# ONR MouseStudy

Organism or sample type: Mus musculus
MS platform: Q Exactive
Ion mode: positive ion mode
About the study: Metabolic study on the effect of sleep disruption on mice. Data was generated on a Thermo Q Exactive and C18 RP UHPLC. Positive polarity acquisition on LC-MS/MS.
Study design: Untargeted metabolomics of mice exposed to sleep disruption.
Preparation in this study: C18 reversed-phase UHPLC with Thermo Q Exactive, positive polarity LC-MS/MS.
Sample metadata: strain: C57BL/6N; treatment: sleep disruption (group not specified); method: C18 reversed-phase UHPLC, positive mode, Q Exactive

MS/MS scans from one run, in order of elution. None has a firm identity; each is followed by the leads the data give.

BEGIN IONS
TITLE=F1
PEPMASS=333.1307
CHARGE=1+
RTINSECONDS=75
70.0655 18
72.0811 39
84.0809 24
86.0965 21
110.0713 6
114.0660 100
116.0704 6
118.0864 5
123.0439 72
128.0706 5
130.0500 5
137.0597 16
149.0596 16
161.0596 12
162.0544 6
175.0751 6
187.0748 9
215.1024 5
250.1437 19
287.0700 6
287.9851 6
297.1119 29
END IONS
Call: Low-mass fragments fit 118.0864 C5H12NO2+, 116.0704 C5H10NO2+, 86.0965 C5H12N+, 84.0809 C5H10N+, 72.0811 C4H10N+, 70.0655 C4H8N+. Commonly read as 86.0965 (leucine or isoleucine immonium), 84.0809 (lysine or pipecolate immonium), 70.0655 (proline immonium), though other structures fit.

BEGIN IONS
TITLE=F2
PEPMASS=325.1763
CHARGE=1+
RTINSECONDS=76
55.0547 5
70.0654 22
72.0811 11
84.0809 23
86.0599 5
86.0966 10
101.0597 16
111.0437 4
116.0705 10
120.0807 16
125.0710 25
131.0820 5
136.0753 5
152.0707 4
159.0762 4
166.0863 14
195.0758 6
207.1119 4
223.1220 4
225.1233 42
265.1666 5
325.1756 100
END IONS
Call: Best ion formula, uncertain: C16H25N2O5+. This spectrum alone may not be enough to confirm it. Estimated probability 0.74.
Peak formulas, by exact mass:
  55.0547: C4H7+
  70.0654: C4H8N+
  72.0811: C4H10N+
  84.0809: C5H10N+
  86.0599: C4H8NO+
  86.0966: C5H12N+
  101.0597: C5H9O2+
  111.0437: C6H7O2+
  116.0705: C5H10NO2+
  120.0807: C8H10N+
  125.0710: C6H9N2O+
  131.0820: C5H11N2O2+ (C11H14O3 lost)
  136.0753: C8H10NO+ (C8H15NO4 lost)
  152.0707: C8H10NO2+ (C8H15NO3 lost)
  159.0762: C6H11N2O3+ (C10H14O2 lost)
  166.0863: C9H12NO2+ (C7H13NO3 lost)
  195.0758: C9H11N2O3+ (C7H14O2 lost)
  207.1119: C11H15N2O2+ (C5H10O3 lost)
  223.1220: C15H15N2+ (CH10O5 lost)
  225.1233: C11H17N2O3+ (C5H8O2 lost)
  265.1666: C15H23NO3+•
  325.1756: C16H25N2O5+ precursor

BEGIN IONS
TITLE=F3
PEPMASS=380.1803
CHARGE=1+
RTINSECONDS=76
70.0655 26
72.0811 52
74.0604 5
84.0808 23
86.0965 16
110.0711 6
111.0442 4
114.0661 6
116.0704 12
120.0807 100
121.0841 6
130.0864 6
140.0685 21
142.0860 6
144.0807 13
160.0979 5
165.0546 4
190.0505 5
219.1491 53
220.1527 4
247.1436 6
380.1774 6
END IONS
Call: Likely formula C18H25N3O6 ([M+H]+, ion C18H26N3O6+). Estimated probability 0.84.
Peak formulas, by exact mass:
  70.0655: C4H8N+
  72.0811: C4H10N+
  74.0604: C3H8NO+
  84.0808: C5H10N+
  86.0965: C5H12N+
  110.0711: C5H8N3+
  111.0442: C6H7O2+
  114.0661: C4H8N3O+
  116.0704: C5H10NO2+
  120.0807: C8H10N+
  130.0864: C6H12NO2+
  142.0860: C7H12NO2+
  144.0807: C10H10N+
  165.0546: C9H9O3+
  190.0505: C10H8NO3+ (C8H18N2O3 lost)
  219.1491: C13H19N2O+ (C5H7NO5 lost)
  247.1436: C14H19N2O2+ (C4H7NO4 lost)
  380.1774: C18H26N3O6+ precursor
Chance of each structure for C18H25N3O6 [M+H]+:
  0.10 Val-Phe-Asp, CC(C)C(N)C(=O)NC(Cc1ccccc1)C(=O)NC(CC(=O)O)C(=O)O
  0.90 other

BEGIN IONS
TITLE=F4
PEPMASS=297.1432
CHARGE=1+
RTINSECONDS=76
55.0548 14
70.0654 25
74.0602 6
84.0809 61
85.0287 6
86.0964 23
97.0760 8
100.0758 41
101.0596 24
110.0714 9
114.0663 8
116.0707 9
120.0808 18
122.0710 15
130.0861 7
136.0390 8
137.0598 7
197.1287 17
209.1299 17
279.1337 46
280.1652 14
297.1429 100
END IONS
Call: Likely formula C14H20N2O5 ([M+H]+, ion C14H21N2O5+). A better scan would help confirm this. Estimated probability 0.71.
Peak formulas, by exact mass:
  55.0548: C4H7+
  70.0654: C4H8N+
  74.0602: C3H8NO+
  84.0809: C5H10N+
  85.0287: C4H5O2+
  86.0964: C5H12N+
  97.0760: C5H9N2+
  100.0758: C5H10NO+ (C9H11NO4 lost)
  101.0596: C5H9O2+ (C9H12N2O3 lost)
  116.0707: C5H10NO2+ (C9H11NO3 lost)
  120.0808: C8H10N+ (C6H11NO5 lost)
  130.0861: C6H12NO2+ (C8H9NO3 lost)
  136.0390: C7H6NO2+ (C7H15NO3 lost)
  137.0598: C8H9O2+ (C6H12N2O3 lost)
  197.1287: C10H17N2O2+ (C4H4O3 lost)
  279.1337: C14H19N2O4+ (H2O lost)
  297.1429: C14H21N2O5+ precursor

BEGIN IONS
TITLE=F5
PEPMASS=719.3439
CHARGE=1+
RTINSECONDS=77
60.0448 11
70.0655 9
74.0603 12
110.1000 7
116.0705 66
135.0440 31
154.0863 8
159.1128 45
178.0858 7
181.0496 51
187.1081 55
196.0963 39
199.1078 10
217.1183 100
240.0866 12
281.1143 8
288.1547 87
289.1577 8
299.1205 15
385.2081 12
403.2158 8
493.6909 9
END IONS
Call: Low-mass fragments fit 116.0705 C5H10NO2+, 74.0603 C3H8NO+, 70.0655 C4H8N+, 60.0448 C2H6NO+.

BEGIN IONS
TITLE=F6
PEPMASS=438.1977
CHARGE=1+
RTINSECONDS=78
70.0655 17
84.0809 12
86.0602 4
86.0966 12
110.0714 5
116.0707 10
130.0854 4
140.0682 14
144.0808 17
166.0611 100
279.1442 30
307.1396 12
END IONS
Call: Best ion formula, uncertain: C18H32NO11+. A better scan would help confirm this.

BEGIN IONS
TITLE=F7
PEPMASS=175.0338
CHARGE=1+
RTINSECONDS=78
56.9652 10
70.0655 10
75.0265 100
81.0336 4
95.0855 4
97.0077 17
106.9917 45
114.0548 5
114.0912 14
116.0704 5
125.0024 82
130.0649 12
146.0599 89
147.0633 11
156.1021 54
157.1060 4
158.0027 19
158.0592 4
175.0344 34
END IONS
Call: No annotation.

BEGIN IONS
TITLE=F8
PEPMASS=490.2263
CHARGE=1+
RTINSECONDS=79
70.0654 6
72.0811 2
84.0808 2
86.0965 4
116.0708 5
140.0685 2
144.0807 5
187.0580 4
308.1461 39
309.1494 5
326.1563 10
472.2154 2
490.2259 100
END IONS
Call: Best ion formula, uncertain: C22H36NO11+. A better scan would help confirm this. Estimated probability 0.66.
Peak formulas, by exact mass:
  70.0654: C4H8N+
  72.0811: C4H10N+
  84.0808: C5H10N+
  86.0965: C5H12N+
  116.0708: C5H10NO2+
  144.0807: C10H10N+
  472.2154: C22H34NO10+ (H2O lost)
  490.2259: C22H36NO11+ precursor
Chance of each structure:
  0.09 C=CC1C(OC2OC(CO)C(O)C(O)C2O)OC=C(C(=O)OC)C1CC(=O)OCC[N+](C)(C)C as [M]+ (in silico)
  0.08 C=C(C)CCOC(=O)CC1C(C(=O)OC)=COC(OC2OC(CO)C(O)C(O)C2O)C1=CC as [M+NH4]+
  0.83 other

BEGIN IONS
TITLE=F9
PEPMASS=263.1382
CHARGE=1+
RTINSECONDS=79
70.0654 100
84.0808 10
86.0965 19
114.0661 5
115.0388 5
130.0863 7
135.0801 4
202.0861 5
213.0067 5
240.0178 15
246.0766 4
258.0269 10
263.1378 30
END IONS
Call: Likely formula C14H18N2O3 ([M+H]+, ion C14H19N2O3+). Estimated probability 0.74.
Peak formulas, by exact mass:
  70.0654: C4H8N+ (C10H11NO3 lost)
  84.0808: C5H10N+ (C9H9NO3 lost)
  86.0965: C5H12N+ (C9H7NO3 lost)
  115.0388: C5H7O3+ (C9H12N2 lost)
  130.0863: C6H12NO2+ (C8H7NO lost)
  135.0801: C9H11O+ (C5H8N2O2 lost)
  202.0861: C12H12NO2+ (C2H7NO lost)
  263.1378: C14H19N2O3+ precursor

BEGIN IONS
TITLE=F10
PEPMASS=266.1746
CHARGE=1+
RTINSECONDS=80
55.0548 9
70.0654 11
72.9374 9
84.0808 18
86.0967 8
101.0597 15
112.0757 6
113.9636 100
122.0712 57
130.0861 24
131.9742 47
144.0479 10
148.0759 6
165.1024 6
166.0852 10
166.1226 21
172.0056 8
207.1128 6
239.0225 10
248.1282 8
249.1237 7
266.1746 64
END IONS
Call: Likely formula C15H23NO3 ([M+H]+, ion C15H24NO3+).

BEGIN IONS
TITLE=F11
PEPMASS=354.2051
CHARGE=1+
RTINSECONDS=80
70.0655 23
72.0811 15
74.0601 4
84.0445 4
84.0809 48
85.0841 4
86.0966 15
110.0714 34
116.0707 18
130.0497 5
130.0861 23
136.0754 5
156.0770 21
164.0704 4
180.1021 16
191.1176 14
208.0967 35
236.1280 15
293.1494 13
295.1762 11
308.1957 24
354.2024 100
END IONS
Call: Best ion formula, uncertain: C17H28N3O5+. Estimated probability 0.73.
Peak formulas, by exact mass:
  70.0655: C4H8N+
  72.0811: C4H10N+
  74.0601: C3H8NO+
  84.0445: C4H6NO+
  84.0809: C5H10N+
  86.0966: C5H12N+
  110.0714: C5H8N3+
  116.0707: C5H10NO2+
  130.0497: C5H8NO3+
  130.0861: C6H12NO2+
  136.0754: C8H10NO+
  156.0770: C6H10N3O2+ (C11H18O3 lost)
  164.0704: C9H10NO2+ (C8H18N2O3 lost)
  180.1021: C10H14NO2+ (C7H14N2O3 lost)
  191.1176: C11H15N2O+ (C6H13NO4 lost)
  208.0967: C11H14NO3+ (C6H14N2O2 lost)
  236.1280: C13H18NO3+ (C4H10N2O2 lost)
  293.1494: C15H21N2O4+ (C2H7NO lost)
  295.1762: C16H25NO4+•
  308.1957: C16H26N3O3+ (CH2O2 lost)
  354.2024: C17H28N3O5+ precursor

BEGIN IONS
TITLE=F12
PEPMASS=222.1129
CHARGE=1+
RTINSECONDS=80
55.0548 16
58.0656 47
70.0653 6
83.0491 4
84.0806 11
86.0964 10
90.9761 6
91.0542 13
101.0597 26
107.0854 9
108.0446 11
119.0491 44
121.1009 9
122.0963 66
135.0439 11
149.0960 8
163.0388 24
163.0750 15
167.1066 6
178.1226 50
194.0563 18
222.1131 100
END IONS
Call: Likely formula C12H15NO3 ([M+H]+, ion C12H16NO3+). A better scan would help confirm this. Estimated probability 0.79.
Peak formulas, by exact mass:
  55.0548: C4H7+ (C8H9NO3 lost)
  58.0656: C3H8N+ (C9H8O3 lost)
  70.0653: C4H8N+ (C8H8O3 lost)
  83.0491: C5H7O+ (C7H9NO2 lost)
  84.0806: C5H10N+ (C7H6O3 lost)
  86.0964: C5H12N+ (C7H4O3 lost)
  91.0542: C7H7+ (C5H9NO3 lost)
  101.0597: C5H9O2+ (C7H7NO lost)
  107.0854: C8H11+ (C4H5NO3 lost)
  108.0446: C6H6NO+ (C6H10O2 lost)
  119.0491: C8H7O+ (C4H9NO2 lost)
  122.0963: C8H12N+ (C4H4O3 lost)
  135.0439: C8H7O2+ (C4H9NO lost)
  149.0960: C10H13O+ (C2H3NO2 lost)
  163.0388: C9H7O3+ (C3H9N lost)
  163.0750: C10H11O2+ (C2H5NO lost)
  167.1066: C10H15O2+ (C2HNO lost)
  178.1226: C11H16NO+ (CO2 lost)
  222.1131: C12H16NO3+ precursor

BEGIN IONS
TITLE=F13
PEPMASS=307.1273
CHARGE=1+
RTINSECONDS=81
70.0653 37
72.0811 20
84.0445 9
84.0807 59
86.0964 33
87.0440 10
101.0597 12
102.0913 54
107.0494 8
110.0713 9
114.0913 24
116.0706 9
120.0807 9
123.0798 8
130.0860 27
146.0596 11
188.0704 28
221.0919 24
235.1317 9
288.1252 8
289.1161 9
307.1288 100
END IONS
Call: Likely formula C15H18N2O5 ([M+H]+, ion C15H19N2O5+). Class: Carboxylic acids and derivatives. Estimated probability 0.83.
Peak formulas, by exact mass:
  70.0653: C4H8N+
  72.0811: C4H10N+
  84.0445: C4H6NO+
  84.0807: C5H10N+
  86.0964: C5H12N+
  87.0440: C4H7O2+
  101.0597: C5H9O2+
  102.0913: C5H12NO+
  107.0494: C7H7O+
  114.0913: C6H12NO+ (C9H7NO4 lost)
  116.0706: C5H10NO2+ (C10H9NO3 lost)
  120.0807: C8H10N+ (C7H9NO5 lost)
  123.0798: C8H11O+ (C7H8N2O4 lost)
  130.0860: C6H12NO2+ (C9H7NO3 lost)
  146.0596: C9H8NO+ (C6H11NO4 lost)
  188.0704: C11H10NO2+ (C4H9NO3 lost)
  221.0919: C11H13N2O3+ (C4H6O2 lost)
  235.1317: C14H19O3+ (CN2O2 lost)
  307.1288: C15H19N2O5+ precursor
Chance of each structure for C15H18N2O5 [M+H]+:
  0.36 CC(O)C(NC(Cc1c[nH]c2ccccc12)C(=O)O)C(=O)O
  0.64 other

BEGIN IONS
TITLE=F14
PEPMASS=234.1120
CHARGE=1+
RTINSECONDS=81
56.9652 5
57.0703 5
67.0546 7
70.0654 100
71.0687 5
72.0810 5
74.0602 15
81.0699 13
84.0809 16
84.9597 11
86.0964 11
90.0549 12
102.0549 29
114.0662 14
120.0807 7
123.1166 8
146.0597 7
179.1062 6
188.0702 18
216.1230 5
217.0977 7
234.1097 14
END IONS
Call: Best ion formula, uncertain: C13H16NO3+. May be an in-source fragment. Estimated probability 0.74.
Peak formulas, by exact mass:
  57.0703: C4H9+ (C9H7NO3 lost)
  67.0546: C5H7+ (C8H9NO3 lost)
  70.0654: C4H8N+ (C9H8O3 lost)
  72.0810: C4H10N+ (C9H6O3 lost)
  74.0602: C3H8NO+ (C10H8O2 lost)
  81.0699: C6H9+ (C7H7NO3 lost)
  84.0809: C5H10N+ (C8H6O3 lost)
  86.0964: C5H12N+ (C8H4O3 lost)
  90.0549: C3H8NO2+ (C10H8O lost)
  102.0549: C4H8NO2+ (C9H8O lost)
  120.0807: C8H10N+ (C5H6O3 lost)
  146.0597: C9H8NO+ (C4H8O2 lost)
  179.1062: C11H15O2+ (C2HNO lost)
  188.0702: C11H10NO2+ (C2H6O lost)
  234.1097: C13H16NO3+ precursor

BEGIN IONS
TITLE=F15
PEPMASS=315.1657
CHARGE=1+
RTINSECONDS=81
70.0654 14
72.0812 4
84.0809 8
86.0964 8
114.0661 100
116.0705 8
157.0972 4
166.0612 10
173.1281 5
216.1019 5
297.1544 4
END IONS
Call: Tentative formulas, best first: C13H23N4O5+ (86% of fragment height). Top candidate: [M+H]+ of C13H22N4O5. Assuming C13H23N4O5+: fragments: 297.1544 C13H21N4O4+, 173.1281 C8H17N2O2+, 166.0612 C7H8N3O2+, 157.0972 C7H13N2O2+, 114.0661 C4H8N3O+, 86.0964 C5H12N+, 84.0809 C5H10N+, 72.0812 C4H10N+, 70.0654 C4H8N+.

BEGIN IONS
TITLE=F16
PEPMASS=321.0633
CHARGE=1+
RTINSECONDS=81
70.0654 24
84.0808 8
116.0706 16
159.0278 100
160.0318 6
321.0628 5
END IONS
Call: Tentatively 5'-Methylthioinosine, CSCC1OC(n2cnc3c(=O)[nH]cnc32)C(O)C1O or a related isomer (C11H14N4O4S, [M+Na]+). Estimated probability 0.56.
Peak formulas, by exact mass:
  70.0654: C4H8N+
  84.0808: C5H10N+
  116.0706: C5H10NO2+
  159.0278: C5H4N4NaO+ (C6H10O3S lost)
  321.0628: C11H14N4NaO4S+ precursor
Chance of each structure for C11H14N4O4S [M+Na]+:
  0.24 5'-Methylthioinosine, CSCC1OC(n2cnc3c(=O)[nH]cnc32)C(O)C1O
  0.06 CC1(n2cnc3c(=O)[nH]cnc32)OC(CO)C(O)C1S
  0.70 other

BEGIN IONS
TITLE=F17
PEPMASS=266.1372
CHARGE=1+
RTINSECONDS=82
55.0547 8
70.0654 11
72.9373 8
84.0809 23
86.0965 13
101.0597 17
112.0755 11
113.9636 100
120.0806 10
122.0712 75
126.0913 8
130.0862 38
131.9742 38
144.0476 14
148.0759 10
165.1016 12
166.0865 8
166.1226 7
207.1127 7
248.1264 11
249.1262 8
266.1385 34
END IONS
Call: Best ion formula, uncertain: C14H20NO4+. A better scan would help confirm this.

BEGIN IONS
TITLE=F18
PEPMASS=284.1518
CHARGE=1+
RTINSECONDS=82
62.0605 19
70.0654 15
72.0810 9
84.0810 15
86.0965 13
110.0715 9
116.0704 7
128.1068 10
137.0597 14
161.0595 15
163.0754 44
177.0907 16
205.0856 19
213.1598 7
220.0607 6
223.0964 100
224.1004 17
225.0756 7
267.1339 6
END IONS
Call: Low-mass fragments fit 86.0965 C5H12N+, 84.0810 C5H10N+, 72.0810 C4H10N+, 70.0654 C4H8N+, 62.0605 C2H8NO+. Commonly read as 70.0654 (proline immonium), though other structures fit.

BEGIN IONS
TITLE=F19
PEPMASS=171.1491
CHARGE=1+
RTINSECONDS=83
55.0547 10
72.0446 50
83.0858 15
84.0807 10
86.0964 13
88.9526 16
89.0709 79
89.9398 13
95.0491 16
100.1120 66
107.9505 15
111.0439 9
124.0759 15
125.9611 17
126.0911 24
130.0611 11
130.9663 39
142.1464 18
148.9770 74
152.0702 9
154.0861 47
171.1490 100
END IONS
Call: Likely formula C9H18N2O ([M+H]+, ion C9H19N2O+). Estimated probability 0.87.
Peak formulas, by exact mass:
  55.0547: C4H7+ (C5H12N2O lost)
  72.0446: C3H6NO+ (C6H13N lost)
  83.0858: C6H11+ (C3H8N2O lost)
  84.0807: C5H10N+ (C4H9NO lost)
  86.0964: C5H12N+ (C4H7NO lost)
  89.0709: C3H9N2O+ (C6H10 lost)
  100.1120: C6H14N+ (C3H5NO lost)
  126.0911: C7H12NO+ (C2H7N lost)
  171.1490: C9H19N2O+ precursor
Chance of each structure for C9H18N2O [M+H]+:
  0.12 3-Cyclohexyl-1,1-dimethylurea, CN(C)C(=O)NC1CCCCC1
  0.03 1-Cyclohexyl-3-ethylurea, CCNC(=O)NC1CCCCC1
  0.85 other

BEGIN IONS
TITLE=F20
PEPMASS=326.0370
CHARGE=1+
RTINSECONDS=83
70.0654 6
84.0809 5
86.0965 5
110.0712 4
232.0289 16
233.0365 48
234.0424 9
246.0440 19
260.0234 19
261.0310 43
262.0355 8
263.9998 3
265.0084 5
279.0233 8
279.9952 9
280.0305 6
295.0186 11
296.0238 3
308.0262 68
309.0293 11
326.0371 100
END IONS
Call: [M+H]+ of C11H11N5O3S2, probably Urothion, CSc1c(C(O)CO)sc2nc3nc(N)[nH]c(=O)c3nc12. Class: Pteridines and derivatives. Estimated probability 0.77.
Peak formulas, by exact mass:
  70.0654: C4H8N+
  110.0712: C5H8N3+
  232.0289: C9H6N5OS+ (C2H6O2S lost)
  246.0440: C10H8N5OS+ (CH4O2S lost)
  260.0234: C10H6N5O2S+ (CH6OS lost)
  261.0310: C10H7N5O2S+•
  263.9998: C9H6N5OS2+ (piece *c1sc2nc3nc(N)[nH]c(=O)c3nc2c1SC)
  279.0233: C10H9N5OS2+•
  279.9952: C9H6N5O2S2+ (C2H6O lost)
  280.0305: C10H10N5OS2+ (CH2O2 lost)
  295.0186: C10H9N5O2S2+•
  308.0262: C11H10N5O2S2+ (H2O lost)
  326.0371: C11H12N5O3S2+ precursor
Chance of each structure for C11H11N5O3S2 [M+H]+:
  0.77 Urothion, CSc1c(C(O)CO)sc2nc3nc(N)[nH]c(=O)c3nc12
  0.23 other

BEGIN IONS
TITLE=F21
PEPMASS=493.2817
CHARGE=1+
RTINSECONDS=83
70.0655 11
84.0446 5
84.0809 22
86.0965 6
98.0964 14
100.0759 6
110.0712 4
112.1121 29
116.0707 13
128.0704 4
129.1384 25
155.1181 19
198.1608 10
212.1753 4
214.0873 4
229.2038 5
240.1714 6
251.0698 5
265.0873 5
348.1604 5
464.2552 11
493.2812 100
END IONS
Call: Tentatively O=C1C2c3cc(ccc3OC2c2ccc(O)cc2)C2CC(O)=NCCCN1CCCCNCCCN2 or a related isomer (C28H36N4O4, [M+H]+). Estimated probability 0.51.
Peak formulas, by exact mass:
  70.0655: C4H8N+
  84.0446: C4H6NO+
  84.0809: C5H10N+
  86.0965: C5H12N+
  98.0964: C6H12N+
  100.0759: C5H10NO+
  110.0712: C5H8N3+
  112.1121: C7H14N+
  116.0707: C5H10NO2+
  128.0704: C6H10NO2+
  129.1384: C7H17N2+
  155.1181: C8H15N2O+
  198.1608: C10H20N3O+
  212.1753: C11H22N3O+
  214.0873: C13H12NO2+
  240.1714: C12H22N3O2+
  251.0698: C16H11O3+
  265.0873: C17H13O3+
  348.1604: C22H22NO3+ (C6H15N3O lost)
  464.2552: C27H34N3O4+ (CH3N lost)
  493.2812: C28H37N4O4+ precursor
Chance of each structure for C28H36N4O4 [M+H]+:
  0.41 O=C1C2c3cc(ccc3OC2c2ccc(O)cc2)C2CC(O)=NCCCN1CCCCNCCCN2
  0.09 O=C1CC2NCCCNCCCCN(CCCN1)C(=O)C=Cc1ccc(O)c(c1)Oc1ccc2cc1
  0.06 O=C1CC2NCCCNCCCCN(CCCN1)C(=O)C1c3c(cccc32)OC1c1ccc(O)cc1
  0.44 other

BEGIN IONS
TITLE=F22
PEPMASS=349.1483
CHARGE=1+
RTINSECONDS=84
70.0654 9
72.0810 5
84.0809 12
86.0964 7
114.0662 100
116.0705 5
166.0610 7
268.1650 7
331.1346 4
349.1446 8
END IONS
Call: Low-mass fragments fit 86.0964 C5H12N+, 84.0809 C5H10N+, 70.0654 C4H8N+.
